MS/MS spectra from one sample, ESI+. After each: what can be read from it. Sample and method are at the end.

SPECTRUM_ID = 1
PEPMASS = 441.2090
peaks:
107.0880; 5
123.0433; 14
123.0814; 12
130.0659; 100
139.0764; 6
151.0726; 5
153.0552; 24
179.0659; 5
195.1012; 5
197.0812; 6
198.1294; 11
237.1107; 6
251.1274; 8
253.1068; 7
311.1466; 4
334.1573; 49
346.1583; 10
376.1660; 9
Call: Best ion formula, uncertain: C20H34NaO9+. A better scan would help confirm this. Much of the strong signal is not assigned to this ion. RT 4.4 min.

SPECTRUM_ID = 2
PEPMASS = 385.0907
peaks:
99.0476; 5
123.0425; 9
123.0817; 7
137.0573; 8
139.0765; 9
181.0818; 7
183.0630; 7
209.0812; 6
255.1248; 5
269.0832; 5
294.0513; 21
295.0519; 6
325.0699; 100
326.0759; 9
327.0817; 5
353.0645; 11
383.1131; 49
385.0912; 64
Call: Likely methyl asterrate, COC(=O)c1cc(O)cc(OC)c1Oc1cc(C)cc(O)c1C(=O)OC (C18H18O8, [M+Na]+). Confidence 0.82. RT 4.1 min.
Peak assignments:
  123.0817 C8H11O+
  139.0765 C8H11O2+
  183.0630 C7H12NaO4+
  269.0832 C16H13O4+
  294.0513 C15H11NaO5+•
  325.0699 C16H14NaO6+ (C2H4O2 lost)
  353.0645 C17H14NaO7+ (CH4O lost)
  385.0912 precursor
Ranked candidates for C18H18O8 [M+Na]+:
  methyl asterrate, COC(=O)c1cc(O)cc(OC)c1Oc1cc(C)cc(O)c1C(=O)OC (0.82)
  other (0.18)

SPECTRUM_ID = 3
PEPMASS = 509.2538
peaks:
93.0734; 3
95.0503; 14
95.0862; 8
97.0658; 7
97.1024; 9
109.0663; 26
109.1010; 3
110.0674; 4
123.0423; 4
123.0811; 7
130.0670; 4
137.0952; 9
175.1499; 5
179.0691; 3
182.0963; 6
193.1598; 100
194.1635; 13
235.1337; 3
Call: Low-mass fragments fit 109.0663 C7H9O+, 97.1024 C7H13+, 97.0658 C6H9O+, 95.0862 C7H11+, 95.0503 C6H7O+. RT 5.3 min.

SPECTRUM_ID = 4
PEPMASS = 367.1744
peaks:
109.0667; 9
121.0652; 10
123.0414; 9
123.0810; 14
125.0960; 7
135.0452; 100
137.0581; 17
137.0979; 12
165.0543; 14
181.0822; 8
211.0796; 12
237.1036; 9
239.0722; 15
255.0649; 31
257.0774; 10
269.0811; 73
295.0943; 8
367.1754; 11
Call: Low-mass fragments fit 137.0979 C9H13O+. RT 4.8 min.

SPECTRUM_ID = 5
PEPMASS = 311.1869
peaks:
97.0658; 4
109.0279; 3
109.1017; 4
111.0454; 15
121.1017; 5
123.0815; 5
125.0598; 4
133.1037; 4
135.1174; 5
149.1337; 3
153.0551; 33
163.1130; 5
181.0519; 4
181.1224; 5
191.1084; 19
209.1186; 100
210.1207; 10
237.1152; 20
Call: Likely formula C17H26O5 ([M+H]+, ion C17H27O5+). Confidence 0.87. RT 4.3 min.
Peak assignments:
  109.1017 C8H13+
  111.0454 C6H7O2+
  121.1017 C9H13+
  123.0815 C8H11O+
  125.0598 C7H9O2+
  135.1174 C10H15+
  153.0551 C8H9O3+
  163.1130 C11H15O+
  191.1084 C12H15O2+
  209.1186 C12H17O3+

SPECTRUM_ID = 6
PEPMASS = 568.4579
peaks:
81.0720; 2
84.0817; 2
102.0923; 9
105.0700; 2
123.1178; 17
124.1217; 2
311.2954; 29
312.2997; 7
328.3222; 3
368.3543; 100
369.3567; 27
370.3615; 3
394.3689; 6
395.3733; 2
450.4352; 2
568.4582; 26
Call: Likely formula C33H61NO6 ([M+H]+, ion C33H62NO6+). Confidence 0.85. RT 5.6 min.
Peak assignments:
  102.0923 C5H12NO+
  123.1178 C9H15+
  311.2954 C20H39O2+
  368.3543 C23H46NO2+
  394.3689 C25H48NO2+
  568.4582 precursor
Ranked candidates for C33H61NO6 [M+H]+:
  CCCCCCCCCCCCCCCCCC(=O)OCCN1C(C)(C)CC(OC(=O)CCC(=O)O)CC1(C)C (in silico) (0.21)
  other (0.79)

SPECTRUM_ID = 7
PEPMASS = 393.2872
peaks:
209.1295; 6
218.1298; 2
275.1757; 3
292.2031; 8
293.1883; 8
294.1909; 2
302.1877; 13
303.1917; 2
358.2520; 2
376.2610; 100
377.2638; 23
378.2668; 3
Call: [M+NH4]+ of C21H33N3O3; best candidate, uncertain: CC(C)(C)C(=O)Nc1cc(NC(=O)C(C)(C)C)cc(NC(=O)C(C)(C)C)c1. Likely class: Benzene and substituted derivatives. Confidence 0.67. RT 4.4 min.
Peak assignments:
  209.1295 C11H17N2O2+
  292.2031 C16H26N3O2+
  293.1883 C16H25N2O3+
  376.2610 C21H34N3O3+ (NH3 lost)
Ranked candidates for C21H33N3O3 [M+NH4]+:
  CC(C)(C)C(=O)Nc1cc(NC(=O)C(C)(C)C)cc(NC(=O)C(C)(C)C)c1 (0.67)
  N-[3,5-bis(2-methylbutanoylamino)phenyl]-2-methylbutanamide, CCC(C)C(=O)Nc1cc(NC(=O)C(C)CC)cc(NC(=O)C(C)CC)c1 (0.05)
  other (0.28)

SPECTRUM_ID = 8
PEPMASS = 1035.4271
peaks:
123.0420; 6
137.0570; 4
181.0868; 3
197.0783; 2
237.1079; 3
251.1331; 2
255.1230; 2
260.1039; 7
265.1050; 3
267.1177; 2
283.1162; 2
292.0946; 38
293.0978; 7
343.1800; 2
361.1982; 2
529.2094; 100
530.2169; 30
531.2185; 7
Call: Ion formula C64H60N4NaO8+; adduct and structure open. Much of the strong signal is not assigned to this ion. RT 5.0 min.

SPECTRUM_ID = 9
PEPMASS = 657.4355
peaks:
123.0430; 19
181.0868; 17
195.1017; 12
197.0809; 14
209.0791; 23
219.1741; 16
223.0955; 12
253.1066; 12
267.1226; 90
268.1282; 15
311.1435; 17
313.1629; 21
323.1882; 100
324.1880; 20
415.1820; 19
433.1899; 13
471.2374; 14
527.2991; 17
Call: Best ion formula, uncertain: C39H61O8+. A better scan would help confirm this. RT 6.1 min.

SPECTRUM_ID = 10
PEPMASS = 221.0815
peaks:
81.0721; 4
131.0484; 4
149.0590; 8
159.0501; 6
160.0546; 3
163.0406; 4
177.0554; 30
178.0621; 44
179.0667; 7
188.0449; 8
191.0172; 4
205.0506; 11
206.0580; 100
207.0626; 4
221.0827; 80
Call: Likely formula C12H12O4 ([M+H]+, ion C12H13O4+). A better scan would help confirm this. Confidence 0.92. RT 4.4 min.
Peak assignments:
  177.0554 C10H9O3+ (C2H4O lost)
  205.0506 C11H9O4+ (CH4 lost)
  206.0580 C11H10O4+•
  221.0827 precursor

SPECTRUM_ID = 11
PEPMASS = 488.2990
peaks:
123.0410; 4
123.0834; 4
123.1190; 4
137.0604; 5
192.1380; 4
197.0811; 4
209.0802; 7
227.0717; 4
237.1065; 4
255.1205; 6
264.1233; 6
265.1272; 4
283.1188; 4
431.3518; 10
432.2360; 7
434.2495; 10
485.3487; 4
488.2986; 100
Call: Best ion formula, uncertain: C26H43NNaO6+. A better scan would help confirm this. RT 6.0 min.

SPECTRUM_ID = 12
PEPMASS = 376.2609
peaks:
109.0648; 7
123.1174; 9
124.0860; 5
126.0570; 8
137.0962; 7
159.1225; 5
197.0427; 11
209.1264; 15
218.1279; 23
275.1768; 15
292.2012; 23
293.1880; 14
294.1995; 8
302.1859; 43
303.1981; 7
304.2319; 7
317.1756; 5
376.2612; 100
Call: Ion formula C21H34N3O3+; adduct and structure open. A better scan would help confirm this. RT 4.5 min.

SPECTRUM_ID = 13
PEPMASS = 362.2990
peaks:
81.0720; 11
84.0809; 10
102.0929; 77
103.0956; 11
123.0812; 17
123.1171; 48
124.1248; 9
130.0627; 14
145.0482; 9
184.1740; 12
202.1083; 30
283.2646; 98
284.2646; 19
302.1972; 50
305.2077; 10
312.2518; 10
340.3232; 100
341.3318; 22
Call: Low-mass fragments fit 123.1171 C9H15+, 102.0929 C5H12NO+, 84.0809 C5H10N+. RT 4.9 min.

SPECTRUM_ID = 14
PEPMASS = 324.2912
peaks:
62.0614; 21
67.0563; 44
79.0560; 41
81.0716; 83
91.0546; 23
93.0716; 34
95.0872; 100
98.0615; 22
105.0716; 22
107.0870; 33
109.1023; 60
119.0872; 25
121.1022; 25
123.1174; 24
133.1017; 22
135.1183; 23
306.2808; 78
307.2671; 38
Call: Likely formula C20H37NO2 ([M+H]+, ion C20H38NO2+). Confidence 0.97. RT 5.5 min.
Peak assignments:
  62.0614 C2H8NO+
  91.0546 C7H7+
  95.0872 C7H11+
  98.0615 C5H8NO+
  105.0716 C8H9+
  107.0870 C8H11+
  109.1023 C8H13+
  119.0872 C9H11+
  121.1022 C9H13+
  123.1174 C9H15+
  133.1017 C10H13+
  135.1183 C10H15+
  306.2808 C20H36NO+ (H2O lost)
  307.2671 C20H35O2+ (NH3 lost)

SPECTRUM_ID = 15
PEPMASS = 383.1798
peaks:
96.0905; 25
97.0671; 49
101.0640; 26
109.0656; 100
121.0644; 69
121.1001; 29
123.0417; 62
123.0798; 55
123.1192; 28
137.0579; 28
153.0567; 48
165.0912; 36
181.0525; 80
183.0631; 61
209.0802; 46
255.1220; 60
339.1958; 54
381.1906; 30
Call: Low-mass fragments fit 153.0567 C8H9O3+. RT 5.6 min.

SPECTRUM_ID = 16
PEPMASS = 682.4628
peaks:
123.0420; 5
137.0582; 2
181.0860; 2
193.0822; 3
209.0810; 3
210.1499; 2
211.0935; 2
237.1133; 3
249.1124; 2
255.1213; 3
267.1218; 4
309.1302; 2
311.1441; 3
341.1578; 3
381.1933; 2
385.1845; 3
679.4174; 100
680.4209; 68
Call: Best ion formula, uncertain: C36H64N3O9+. A better scan would help confirm this. Much of the strong signal is not assigned to this ion. RT 6.0 min.

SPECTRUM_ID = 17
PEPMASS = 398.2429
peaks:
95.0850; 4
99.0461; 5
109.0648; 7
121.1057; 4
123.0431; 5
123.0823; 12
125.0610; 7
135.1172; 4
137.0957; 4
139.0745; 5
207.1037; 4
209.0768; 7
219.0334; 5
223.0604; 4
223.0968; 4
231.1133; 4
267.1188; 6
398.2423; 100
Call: [M+Na]+ of C21H33N3O3; best candidate, uncertain: CC(C)(C)C(=O)Nc1cc(NC(=O)C(C)(C)C)cc(NC(=O)C(C)(C)C)c1. Likely class: Benzene and substituted derivatives. This ion alone may not settle the call. Confidence 0.60. RT 4.5 min.
Peak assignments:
  109.0648 C7H9O+
  123.0823 C8H11O+
  125.0610 C7H9O2+
  135.1172 C10H15+
  137.0957 C7H11N3+•
  139.0745 C6H12NaO2+
  207.1037 C12H15O3+
  223.0968 C10H13N3O3+•
  398.2423 precursor

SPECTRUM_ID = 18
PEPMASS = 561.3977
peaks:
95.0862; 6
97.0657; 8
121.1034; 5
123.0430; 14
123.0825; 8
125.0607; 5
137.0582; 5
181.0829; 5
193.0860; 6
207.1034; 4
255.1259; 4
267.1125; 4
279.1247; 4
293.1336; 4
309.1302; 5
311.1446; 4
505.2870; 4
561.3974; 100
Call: Low-mass fragments fit 97.0657 C6H9O+, 95.0862 C7H11+. RT 5.5 min.

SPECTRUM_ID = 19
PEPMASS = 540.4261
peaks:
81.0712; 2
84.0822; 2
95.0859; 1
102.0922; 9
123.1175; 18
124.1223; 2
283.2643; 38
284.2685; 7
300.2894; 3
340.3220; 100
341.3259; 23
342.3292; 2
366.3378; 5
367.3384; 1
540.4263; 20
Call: Likely formula C31H57NO6 ([M+H]+, ion C31H58NO6+). Likely class: Fatty Acyls. Confidence 0.81. RT 5.3 min.
Peak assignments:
  102.0922 C5H12NO+
  123.1175 C9H15+
  283.2643 C18H35O2+
  340.3220 C21H42NO2+
  366.3378 C23H44NO2+
  540.4263 precursor
Ranked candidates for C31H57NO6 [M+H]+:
  CCCCCCCCCCCCCCCC(=O)OCCN1C(C)(C)CC(OC(=O)CCC(=O)O)CC1(C)C (in silico) (0.23)
  other (0.77)

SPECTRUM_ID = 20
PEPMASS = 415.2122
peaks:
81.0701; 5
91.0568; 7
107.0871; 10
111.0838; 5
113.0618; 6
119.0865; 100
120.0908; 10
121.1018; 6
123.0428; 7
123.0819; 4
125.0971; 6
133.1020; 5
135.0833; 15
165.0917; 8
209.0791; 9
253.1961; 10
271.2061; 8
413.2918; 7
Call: Best ion formula, uncertain: C24H31O6+. Confidence 0.79. RT 4.6 min.
Peak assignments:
  81.0701 C6H9+
  107.0871 C8H11+
  119.0865 C9H11+
  121.1018 C9H13+
  123.0819 C8H11O+
  125.0971 C8H13O+
  133.1020 C10H13+
  165.0917 C10H13O2+
  253.1961 C19H25+
  271.2061 C19H27O+
Ranked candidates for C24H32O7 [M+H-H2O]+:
  COCC(Cc1ccc(OC)c(OC)c1)C(COC)Cc1cc(OC)c2c(c1)OCO2 (0.14)
  other (0.86)

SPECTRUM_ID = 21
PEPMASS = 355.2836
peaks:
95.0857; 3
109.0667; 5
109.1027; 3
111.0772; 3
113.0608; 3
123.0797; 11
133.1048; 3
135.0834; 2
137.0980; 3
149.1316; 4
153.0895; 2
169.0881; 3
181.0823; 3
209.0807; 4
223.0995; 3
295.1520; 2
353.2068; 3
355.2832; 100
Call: Low-mass fragments fit 137.0980 C9H13O+, 113.0608 C6H9O2+, 109.1027 C8H13+, 95.0857 C7H11+. RT 5.7 min.

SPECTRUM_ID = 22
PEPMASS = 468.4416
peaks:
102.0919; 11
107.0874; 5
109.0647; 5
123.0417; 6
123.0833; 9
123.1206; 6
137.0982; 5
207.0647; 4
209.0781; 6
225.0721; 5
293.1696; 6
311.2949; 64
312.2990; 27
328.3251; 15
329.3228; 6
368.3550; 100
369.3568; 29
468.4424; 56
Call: Best ion formula, uncertain: C29H58NO3+. A better scan would help confirm this. Confidence 0.90. RT 5.6 min.
Peak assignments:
  102.0919 C5H12NO+
  109.0647 C7H9O+
  311.2949 C20H39O2+
  328.3251 C20H42NO2+
  368.3550 C23H46NO2+
  468.4424 precursor

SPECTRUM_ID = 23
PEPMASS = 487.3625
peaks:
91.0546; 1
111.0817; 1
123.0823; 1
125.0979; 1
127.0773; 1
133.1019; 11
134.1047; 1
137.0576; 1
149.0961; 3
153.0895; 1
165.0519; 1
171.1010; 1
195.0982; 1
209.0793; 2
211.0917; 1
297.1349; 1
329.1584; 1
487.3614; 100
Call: Low-mass fragments fit 133.1019 C10H13+, 125.0979 C8H13O+, 111.0817 C7H11O+, 91.0546 C7H7+. RT 5.8 min.

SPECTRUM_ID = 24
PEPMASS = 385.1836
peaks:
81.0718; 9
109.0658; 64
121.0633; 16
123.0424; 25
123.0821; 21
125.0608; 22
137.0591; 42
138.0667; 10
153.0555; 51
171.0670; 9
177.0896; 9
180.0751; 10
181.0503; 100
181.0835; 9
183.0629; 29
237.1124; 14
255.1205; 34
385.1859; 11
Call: Low-mass fragments fit 138.0667 C6H8N3O+, 125.0608 C7H9O2+, 123.0821 C8H11O+, 109.0658 C7H9O+. RT 5.9 min.

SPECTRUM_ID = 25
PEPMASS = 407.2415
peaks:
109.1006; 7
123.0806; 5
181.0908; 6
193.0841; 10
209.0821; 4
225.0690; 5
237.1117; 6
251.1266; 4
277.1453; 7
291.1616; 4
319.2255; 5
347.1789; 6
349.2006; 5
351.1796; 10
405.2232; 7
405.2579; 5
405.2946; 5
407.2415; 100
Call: Best ion formula, uncertain: C21H36NaO6+. Confidence 0.55. RT 6.0 min.
Peak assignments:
  123.0806 C8H11O+
  193.0841 C9H14NaO3+
  251.1266 C12H20NaO4+
  319.2255 C18H32NaO3+ (C3H4O3 lost)
  349.2006 C18H30NaO5+ (C3H6O lost)
  351.1796 C17H28NaO6+ (C4H8 lost)
  407.2415 precursor

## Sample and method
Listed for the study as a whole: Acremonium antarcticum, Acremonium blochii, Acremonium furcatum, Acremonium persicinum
Instrument: impact HD
Preparation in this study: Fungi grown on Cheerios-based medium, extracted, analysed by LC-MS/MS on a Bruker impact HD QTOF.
Sample metadata: medium: Cheerios-based medium; method: LC-MS/MS, Bruker impact HD
Dataset: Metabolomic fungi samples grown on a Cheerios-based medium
